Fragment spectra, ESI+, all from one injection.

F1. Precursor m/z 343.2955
89.0597 (4)
95.0159 (3)
133.0856 (3)
163.0753 (5) "C10H11O2+"
202.0777 (6)
212.9513 (3)
217.9563 (3)
240.2322 (100) "C15H30NO+"
241.2357 (13)
327.2018 (4)
Call: Ion formula C19H39N2O3+; adduct and structure open. A better scan would help confirm this. (p = 0.98). tR 1025 s. Collision energy 25.

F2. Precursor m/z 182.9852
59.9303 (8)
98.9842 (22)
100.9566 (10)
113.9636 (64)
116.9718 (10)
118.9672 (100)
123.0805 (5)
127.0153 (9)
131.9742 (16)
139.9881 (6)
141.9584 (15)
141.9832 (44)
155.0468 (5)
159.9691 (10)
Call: Reads as inorganic or metal-containing ion. (p = 0.80) The spectrum may be mixed. tR 1060 s. Collision energy 25.

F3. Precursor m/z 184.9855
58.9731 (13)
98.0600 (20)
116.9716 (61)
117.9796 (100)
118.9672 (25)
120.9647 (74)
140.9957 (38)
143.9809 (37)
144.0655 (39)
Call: Reads as inorganic or metal-containing ion. (p = 0.65). tR 1089 s. Collision energy 25.

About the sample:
Species: Homo sapiens
MS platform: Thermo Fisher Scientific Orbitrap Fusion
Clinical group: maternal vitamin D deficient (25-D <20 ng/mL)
Material: breast milk
Extract: methanol
Run details: chromatography: Reversed phase; Phenomenex Luna C18 (100 mm x 1 mm, 3-micron, 100 angstrom Pore); vitamin d status: Low; sample source: Maternal Breast Milk MS Ionization
Title: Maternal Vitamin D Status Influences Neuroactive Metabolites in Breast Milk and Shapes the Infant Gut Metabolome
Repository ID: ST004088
